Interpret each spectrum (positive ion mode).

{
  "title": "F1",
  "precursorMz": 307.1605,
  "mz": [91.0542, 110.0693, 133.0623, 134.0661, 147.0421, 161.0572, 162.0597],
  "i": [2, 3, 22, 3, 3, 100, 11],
  "assignment": ["", "", "", "", "", "C10H9O2+", ""]
}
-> Tentatively COc1cc(C=CC(=O)NCCCCNC(C)=O)ccc1O or a related isomer (C16H22N2O4, [M+H]+). A better scan would help confirm this. Eluted at 189 s.
Possible structures for C16H22N2O4 [M+H]+ (probability): COc1cc(C=CC(=O)NCCCCNC(C)=O)ccc1O (0.40) | something else (0.60)

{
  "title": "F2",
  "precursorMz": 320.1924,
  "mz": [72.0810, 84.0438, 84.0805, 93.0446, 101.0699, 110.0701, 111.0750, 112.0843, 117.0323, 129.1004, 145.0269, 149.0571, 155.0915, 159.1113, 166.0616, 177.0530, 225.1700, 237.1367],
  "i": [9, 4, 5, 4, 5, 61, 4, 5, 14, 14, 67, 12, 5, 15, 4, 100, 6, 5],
  "assignment": ["C4H10N+", "C4H6NO+", "C5H10N+", "", "C4H9N2O+", "C5H8N3+", "", "C3H11N3Na+", "C8H5O+", "", "C9H5O2+", "C7H10NaO2+", "", "C7H15N2O2+", "", "C8H10NaO3+", "", ""]
}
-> Tentative composition C15H27N3NaO3+. This ion alone may not settle the call. Eluted at 141 s.

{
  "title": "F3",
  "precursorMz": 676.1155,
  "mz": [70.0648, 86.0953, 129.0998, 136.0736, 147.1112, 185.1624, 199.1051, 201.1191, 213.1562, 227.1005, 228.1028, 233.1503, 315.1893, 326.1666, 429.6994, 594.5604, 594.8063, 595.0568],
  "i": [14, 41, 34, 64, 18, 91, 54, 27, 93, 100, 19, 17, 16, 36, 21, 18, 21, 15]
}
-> Low-mass fragments fit 86.0953 C5H12N+, 70.0648 C4H8N+. No formula scored well. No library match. Eluted at 234 s.

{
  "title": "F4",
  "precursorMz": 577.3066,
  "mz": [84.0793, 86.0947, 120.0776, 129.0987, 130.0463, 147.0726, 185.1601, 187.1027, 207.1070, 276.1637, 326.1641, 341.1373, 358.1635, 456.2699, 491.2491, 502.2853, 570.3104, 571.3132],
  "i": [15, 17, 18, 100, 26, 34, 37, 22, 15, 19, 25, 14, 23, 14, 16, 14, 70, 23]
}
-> Low-mass fragments fit 86.0947 C5H12N+, 84.0793 C5H10N+. No formula scored well. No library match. Eluted at 203 s.

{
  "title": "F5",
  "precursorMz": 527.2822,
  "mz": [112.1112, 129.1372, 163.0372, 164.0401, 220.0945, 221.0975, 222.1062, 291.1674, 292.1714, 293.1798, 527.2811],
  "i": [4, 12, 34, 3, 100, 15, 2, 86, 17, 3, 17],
  "assignment": ["", "C7H17N2+", "C9H7O3+", "", "C12H14NO3+", "", "", "", "", "", "C28H39N4O6+ (precursor)"]
}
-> [M+H]+ of C28H38N4O6; best candidate, uncertain: O=C(C=Cc1ccc(O)c(O)c1)NCCCNCCCCNCCCNC(=O)C=Cc1ccc(O)c(O)c1. Likely class: Cinnamic acids and derivatives. Eluted at 153 s.
Possible structures for C28H38N4O6 [M+H]+ (probability): O=C(C=Cc1ccc(O)c(O)c1)NCCCNCCCCNCCCNC(=O)C=Cc1ccc(O)c(O)c1 (0.64) | NCCCNCCCCN(CCCNC(=O)C=Cc1ccc(O)c(O)c1)C(=O)C=Cc1ccc(O)c(O)c1 (0.04) | NCCCN(CCCCN(CCCN)C(=O)C=Cc1ccc(O)c(O)c1)C(=O)C=Cc1ccc(O)c(O)c1 (0.04) | something else (0.28)

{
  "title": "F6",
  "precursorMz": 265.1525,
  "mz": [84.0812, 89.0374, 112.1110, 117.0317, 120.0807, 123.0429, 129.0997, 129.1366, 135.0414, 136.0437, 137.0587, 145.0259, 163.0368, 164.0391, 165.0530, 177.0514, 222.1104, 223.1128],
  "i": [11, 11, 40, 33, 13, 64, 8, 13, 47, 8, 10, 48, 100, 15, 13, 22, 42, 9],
  "assignment": ["C5H10N+", "C7H5+", "C7H14N+", "C8H5O+", "", "C7H7O2+", "", "C7H17N2+", "", "", "C8H9O2+", "C9H5O2+", "C9H7O3+", "", "C9H9O3+", "", "C12H16NO3+ loss of C2H5N", ""]
}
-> Ion C14H21N2O3+, likely [M+H]+ of C14H20N2O3; structure open. Eluted at 145 s.
Possible structures for C14H20N2O3 [M+H]+ (probability): N-(5-aminopentyl)-3-(3,4-dihydroxyphenyl)prop-2-enamide, NCCCCCNC(=O)C=Cc1ccc(O)c(O)c1 (in silico) (0.15) | something else (0.85)

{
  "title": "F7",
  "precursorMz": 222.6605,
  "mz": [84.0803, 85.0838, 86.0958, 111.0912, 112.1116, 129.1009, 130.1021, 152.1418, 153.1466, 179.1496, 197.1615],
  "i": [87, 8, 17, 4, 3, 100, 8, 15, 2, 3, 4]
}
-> No formula scored well. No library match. Eluted at 152 s.

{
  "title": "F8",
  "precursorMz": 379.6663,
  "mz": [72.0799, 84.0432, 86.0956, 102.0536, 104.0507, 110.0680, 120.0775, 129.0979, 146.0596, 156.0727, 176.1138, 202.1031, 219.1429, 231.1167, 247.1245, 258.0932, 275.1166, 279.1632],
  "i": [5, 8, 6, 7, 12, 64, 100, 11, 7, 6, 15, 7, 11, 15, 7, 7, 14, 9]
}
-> Low-mass fragments fit 102.0536 C4H8NO2+, 86.0956 C5H12N+. No formula scored well. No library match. Eluted at 206 s.

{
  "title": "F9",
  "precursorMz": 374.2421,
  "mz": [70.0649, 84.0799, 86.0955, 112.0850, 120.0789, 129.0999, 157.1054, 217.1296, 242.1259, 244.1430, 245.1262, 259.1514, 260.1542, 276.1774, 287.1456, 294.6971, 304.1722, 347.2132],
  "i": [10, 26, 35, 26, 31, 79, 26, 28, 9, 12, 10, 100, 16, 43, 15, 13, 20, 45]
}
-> Low-mass fragments fit 86.0955 C5H12N+, 84.0799 C5H10N+, 70.0649 C4H8N+. No formula scored well. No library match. Eluted at 185 s.

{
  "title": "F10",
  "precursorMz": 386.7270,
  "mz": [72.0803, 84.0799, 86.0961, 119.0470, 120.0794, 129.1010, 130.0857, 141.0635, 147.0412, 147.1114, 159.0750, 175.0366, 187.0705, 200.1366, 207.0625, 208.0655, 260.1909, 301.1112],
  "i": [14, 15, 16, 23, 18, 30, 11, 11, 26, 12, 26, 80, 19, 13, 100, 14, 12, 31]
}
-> Low-mass fragments fit 86.0961 C5H12N+, 84.0799 C5H10N+, 72.0803 C4H10N+. No formula scored well. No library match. Eluted at 174 s.

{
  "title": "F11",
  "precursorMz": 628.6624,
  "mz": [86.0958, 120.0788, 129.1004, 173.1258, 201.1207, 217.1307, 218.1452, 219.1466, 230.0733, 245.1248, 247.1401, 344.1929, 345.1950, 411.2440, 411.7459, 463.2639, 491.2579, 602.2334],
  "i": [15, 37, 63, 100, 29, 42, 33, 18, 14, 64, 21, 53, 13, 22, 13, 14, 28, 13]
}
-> Low-mass fragments fit 86.0958 C5H12N+. No formula scored well. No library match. Eluted at 252 s.

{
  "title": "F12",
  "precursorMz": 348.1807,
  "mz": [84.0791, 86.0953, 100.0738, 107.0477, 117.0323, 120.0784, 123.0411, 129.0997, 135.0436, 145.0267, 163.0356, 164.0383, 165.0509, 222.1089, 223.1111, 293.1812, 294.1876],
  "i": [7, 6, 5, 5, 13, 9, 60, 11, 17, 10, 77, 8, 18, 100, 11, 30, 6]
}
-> Low-mass fragments fit 86.0953 C5H12N+, 84.0791 C5H10N+. No formula scored well. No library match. Eluted at 196 s.

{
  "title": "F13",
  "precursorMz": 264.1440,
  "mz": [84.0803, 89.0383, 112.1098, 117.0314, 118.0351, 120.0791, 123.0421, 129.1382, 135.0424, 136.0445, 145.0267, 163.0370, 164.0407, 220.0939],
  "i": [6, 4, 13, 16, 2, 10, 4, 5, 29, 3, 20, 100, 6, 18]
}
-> Low-mass fragments fit 129.1382 C7H17N2+, 112.1098 C7H14N+, 84.0803 C5H10N+. Candidate ion formulas, none certain: C12H18N5O2+ (score 0.33, explains 86%). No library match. Eluted at 155 s.

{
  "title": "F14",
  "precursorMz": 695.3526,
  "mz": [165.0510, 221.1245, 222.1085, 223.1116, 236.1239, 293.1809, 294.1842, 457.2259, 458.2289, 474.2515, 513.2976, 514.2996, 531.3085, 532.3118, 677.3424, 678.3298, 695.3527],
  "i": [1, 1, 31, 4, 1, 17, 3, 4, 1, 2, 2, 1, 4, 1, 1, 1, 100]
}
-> Candidate ion formulas, none certain: C38H51N2O10+ (score 0.16, explains 100%). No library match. Eluted at 193 s.

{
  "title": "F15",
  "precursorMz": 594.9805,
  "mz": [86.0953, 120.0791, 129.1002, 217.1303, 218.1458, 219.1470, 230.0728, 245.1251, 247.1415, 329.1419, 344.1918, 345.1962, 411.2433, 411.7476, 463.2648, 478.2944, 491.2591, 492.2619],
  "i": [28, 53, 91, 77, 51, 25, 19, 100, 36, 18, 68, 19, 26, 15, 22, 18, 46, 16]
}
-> Low-mass fragments fit 86.0953 C5H12N+. No formula scored well. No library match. Eluted at 251 s.

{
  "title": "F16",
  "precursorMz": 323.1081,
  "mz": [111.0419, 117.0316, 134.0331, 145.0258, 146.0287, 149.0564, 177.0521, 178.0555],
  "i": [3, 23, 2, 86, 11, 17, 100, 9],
  "assignment": ["", "C8H5O+", "", "", "", "", "C10H9O3+", ""]
}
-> Tentatively COc1cc(C=CC(=O)OC2C(C)OC(O)C(O)C2O)ccc1O or a related isomer (C16H20O8, [M+H-H2O]+). A better scan would help confirm this. Eluted at 182 s.
Possible structures for C16H20O8 [M+H-H2O]+ (probability): COc1cc(C=CC(=O)OC2C(C)OC(O)C(O)C2O)ccc1O (0.33) | COc1cc(C=CC(=O)OC2C(O)C(C)OC(O)C2O)ccc1O (0.05) | COc1cc(C=CC(=O)OC2C(O)OC(C)C(O)C2O)ccc1O (0.05) | something else (0.57)

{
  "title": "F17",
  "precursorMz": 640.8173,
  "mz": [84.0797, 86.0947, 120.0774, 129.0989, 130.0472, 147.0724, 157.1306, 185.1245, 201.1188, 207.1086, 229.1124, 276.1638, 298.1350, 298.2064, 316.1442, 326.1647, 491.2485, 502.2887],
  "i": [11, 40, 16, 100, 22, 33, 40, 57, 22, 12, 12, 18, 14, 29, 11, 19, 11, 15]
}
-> Low-mass fragments fit 86.0947 C5H12N+, 84.0797 C5H10N+. No formula scored well. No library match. Eluted at 227 s.

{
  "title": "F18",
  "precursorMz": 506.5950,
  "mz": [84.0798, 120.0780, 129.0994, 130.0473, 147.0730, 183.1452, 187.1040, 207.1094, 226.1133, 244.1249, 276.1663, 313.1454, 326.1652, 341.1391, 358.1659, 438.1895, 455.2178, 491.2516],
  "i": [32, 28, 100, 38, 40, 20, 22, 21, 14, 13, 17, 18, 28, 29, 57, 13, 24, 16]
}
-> Low-mass fragments fit 84.0798 C5H10N+. No formula scored well. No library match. Eluted at 194 s.

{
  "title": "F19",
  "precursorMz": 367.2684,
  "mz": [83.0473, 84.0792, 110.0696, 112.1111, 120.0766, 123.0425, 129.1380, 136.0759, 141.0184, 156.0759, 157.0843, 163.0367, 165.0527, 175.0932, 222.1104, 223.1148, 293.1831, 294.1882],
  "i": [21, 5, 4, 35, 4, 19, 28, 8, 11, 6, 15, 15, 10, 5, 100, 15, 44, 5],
  "assignment": ["", "C5H10N+", "", "C7H14N+", "", "C7H7O2+", "C7H17N2+", "C8H10NO+", "", "C6H10N3O2+", "C8H13O3+", "", "C9H9O3+", "", "C12H16NO3+", "", "C16H25N2O3+ loss of C3H10N2", ""]
}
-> Tentatively NCCCNCCCCNCCCNC(=O)CCc1ccc(O)c(O)c1 or a related isomer (C19H34N4O3, [M+H]+). Likely class: Phenols. Eluted at 138 s.
Possible structures for C19H34N4O3 [M+H]+ (probability): NCCCNCCCCNCCCNC(=O)CCc1ccc(O)c(O)c1 (0.48) | NCCCNCCCCN(CCCN)C(=O)CCc1ccc(O)c(O)c1 (0.05) | something else (0.47)

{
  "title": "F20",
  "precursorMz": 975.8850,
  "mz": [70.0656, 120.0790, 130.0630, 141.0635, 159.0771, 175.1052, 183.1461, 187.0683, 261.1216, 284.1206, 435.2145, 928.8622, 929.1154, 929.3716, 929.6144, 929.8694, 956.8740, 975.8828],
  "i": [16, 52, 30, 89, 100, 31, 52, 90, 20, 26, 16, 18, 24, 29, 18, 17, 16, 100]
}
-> Low-mass fragments fit 70.0656 C4H8N+. No formula scored well. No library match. Eluted at 231 s.

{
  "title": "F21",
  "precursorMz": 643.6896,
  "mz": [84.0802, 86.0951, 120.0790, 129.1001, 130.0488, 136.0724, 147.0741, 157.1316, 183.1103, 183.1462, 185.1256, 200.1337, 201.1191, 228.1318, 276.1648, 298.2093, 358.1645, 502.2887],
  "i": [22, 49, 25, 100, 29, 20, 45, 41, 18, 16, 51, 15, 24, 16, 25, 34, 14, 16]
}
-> Low-mass fragments fit 147.0741 C5H11N2O3+, 86.0951 C5H12N+, 84.0802 C5H10N+. No formula scored well. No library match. Eluted at 228 s.

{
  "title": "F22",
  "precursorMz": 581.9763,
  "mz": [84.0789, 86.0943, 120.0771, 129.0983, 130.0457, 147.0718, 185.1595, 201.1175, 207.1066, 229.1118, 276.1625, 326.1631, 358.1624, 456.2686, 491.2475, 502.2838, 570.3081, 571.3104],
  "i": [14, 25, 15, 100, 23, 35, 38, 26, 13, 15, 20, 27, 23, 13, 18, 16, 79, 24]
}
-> Low-mass fragments fit 86.0943 C5H12N+, 84.0789 C5H10N+. No formula scored well. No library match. Eluted at 210 s.

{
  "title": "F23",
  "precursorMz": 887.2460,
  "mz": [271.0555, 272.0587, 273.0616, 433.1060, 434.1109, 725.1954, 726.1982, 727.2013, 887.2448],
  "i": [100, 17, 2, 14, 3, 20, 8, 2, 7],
  "assignment": ["", "", "", "", "", "C32H37O19+", "", "", ""]
}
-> Ion C42H47O21+, likely [M]+ of C42H47O21; structure open. A better scan would help confirm this. Eluted at 189 s.
Possible structures for C42H47O21 [M]+ (probability): Pelargonidin 3-(4'''-p-coumarylrutinoside)-5-glucoside, CC1OC(OCC2OC(Oc3cc4c(OC5OC(CO)C(O)C(O)C5O)cc(O)cc4[o+]c3-c3ccc(O)cc3)C(O)C(O)C2O)C(O)C(O)C1OC(=O)C=Cc1ccc(O)cc1 (0.33) | something else (0.67)

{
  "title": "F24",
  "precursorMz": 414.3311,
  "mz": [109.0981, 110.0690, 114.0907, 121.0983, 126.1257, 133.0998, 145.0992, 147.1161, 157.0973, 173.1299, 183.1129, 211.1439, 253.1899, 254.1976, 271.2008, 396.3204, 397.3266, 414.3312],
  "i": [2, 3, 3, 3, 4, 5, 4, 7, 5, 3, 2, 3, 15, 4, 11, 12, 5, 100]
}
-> Composition C27H44NO2+; not identified further. A better scan would help confirm this. Eluted at 237 s.

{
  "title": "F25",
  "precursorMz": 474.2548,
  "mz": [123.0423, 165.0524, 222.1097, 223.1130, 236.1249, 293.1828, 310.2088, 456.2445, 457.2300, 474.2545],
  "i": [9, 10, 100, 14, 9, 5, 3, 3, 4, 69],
  "assignment": ["C7H7O2+ from *Cc1ccc(O)c(O)c1", "", "C12H16NO3+ from *CCCNC(=O)CCc1ccc(O)c(O)c1", "", "", "C16H25N2O3+", "", "", "", "C25H36N3O6+ (precursor)"]
}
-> Likely Di-dihydrocaffeoyl spermidine, O=C(CCc1ccc(O)c(O)c1)NCCCCNCCCNC(=O)CCc1ccc(O)c(O)c1 (C25H35N3O6, [M+H]+). Eluted at 161 s.
Possible structures for C25H35N3O6 [M+H]+ (probability): Di-dihydrocaffeoyl spermidine, O=C(CCc1ccc(O)c(O)c1)NCCCCNCCCNC(=O)CCc1ccc(O)c(O)c1 (0.80) | NCCCCN(CCCNC(=O)CCc1ccc(O)c(O)c1)C(=O)CCc1ccc(O)c(O)c1 (0.06) | NCCCNCCCCN(C(=O)CCc1ccc(O)c(O)c1)C(=O)CCc1ccc(O)c(O)c1 (0.03) | NCCCN(CCCCNC(=O)CCc1ccc(O)c(O)c1)C(=O)CCc1ccc(O)c(O)c1 (0.03) | something else (0.08)

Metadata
Source: Solanum tuberosum
Instrument: maXis
Preparation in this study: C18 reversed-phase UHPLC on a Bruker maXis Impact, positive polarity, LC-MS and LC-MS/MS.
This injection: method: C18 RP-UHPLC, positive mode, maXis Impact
Dataset: Food potato 2018
Accession: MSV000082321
